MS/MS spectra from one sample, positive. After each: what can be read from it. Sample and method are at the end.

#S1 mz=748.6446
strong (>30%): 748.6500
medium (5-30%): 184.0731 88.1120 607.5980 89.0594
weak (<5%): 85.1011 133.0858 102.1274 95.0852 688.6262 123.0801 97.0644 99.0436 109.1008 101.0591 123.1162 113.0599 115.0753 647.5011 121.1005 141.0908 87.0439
Small ions: 133.0858 C6H13O3+, 102.1274 C6H16N+, 89.0594 C4H9O2+, 88.1120 C5H14N+, 85.1011 C6H13+. Commonly read as 133.0858 (polyethylene glycol unit), 89.0594 (polyethylene glycol unit), though other structures fit. tR 18.4 min. Energy setting: 30.

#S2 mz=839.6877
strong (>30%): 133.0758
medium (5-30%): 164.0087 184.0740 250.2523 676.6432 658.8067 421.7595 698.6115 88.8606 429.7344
Ion formula probably C52H91N2O6+. Another ion of the same compound would help confirm this. (p = 0.58). tR 18.8 min. Energy setting: 30.

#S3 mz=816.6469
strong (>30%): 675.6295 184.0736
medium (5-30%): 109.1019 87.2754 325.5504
Ion formula probably C46H91NO8P+. This scan alone may not settle the call. (p = 0.74). tR 18.9 min. Energy setting: 30.

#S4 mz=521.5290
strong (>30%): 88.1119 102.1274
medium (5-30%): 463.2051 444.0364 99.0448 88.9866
Small ions: 102.1274 C6H16N+, 88.1119 C5H14N+. The spectrum may be mixed. tR 19.0 min. Energy setting: 30.

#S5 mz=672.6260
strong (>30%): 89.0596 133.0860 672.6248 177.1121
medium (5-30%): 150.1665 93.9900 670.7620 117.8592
A weak lead: Cer 42:1;O2, C42H83NO3, [M+Na]+. Another ion of the same compound would help confirm this. (p = 0.64) The spectrum may be mixed. tR 19.1 min. Energy setting: 30.

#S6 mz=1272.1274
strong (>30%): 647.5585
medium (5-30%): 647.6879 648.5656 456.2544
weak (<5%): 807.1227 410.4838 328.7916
Ion formula C78H152NaO10+; adduct and structure open. Another ion of the same compound would help confirm this. Much of the strong signal is not assigned to this ion. tR 19.1 min. Energy setting: 30.

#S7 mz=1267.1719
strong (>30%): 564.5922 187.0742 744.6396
Ion formula C78H156NO10+; adduct and structure open. Another ion of the same compound would help confirm this. Much of the strong signal is not assigned to this ion. tR 19.1 min. Energy setting: 30.

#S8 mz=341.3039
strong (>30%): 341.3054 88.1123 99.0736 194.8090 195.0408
Ion formula probably C21H41O3+. May be an in-source fragment. Much of the strong signal is not assigned to this ion. tR 19.2 min. Energy setting: 30.

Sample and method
Organism: Caenorhabditis elegans
Acquired on: Thermo Orbitrap ID-X Tribrid
Study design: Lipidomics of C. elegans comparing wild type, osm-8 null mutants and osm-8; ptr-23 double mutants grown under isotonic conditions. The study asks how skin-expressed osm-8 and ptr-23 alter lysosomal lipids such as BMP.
Medium: NGM plates with OP50, 51 mM NaCl
Method: positive mode lipidomics, C18
Time: day 1 adult
Genotype: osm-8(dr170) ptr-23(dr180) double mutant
Material: whole worms (day 1 adults)
Project: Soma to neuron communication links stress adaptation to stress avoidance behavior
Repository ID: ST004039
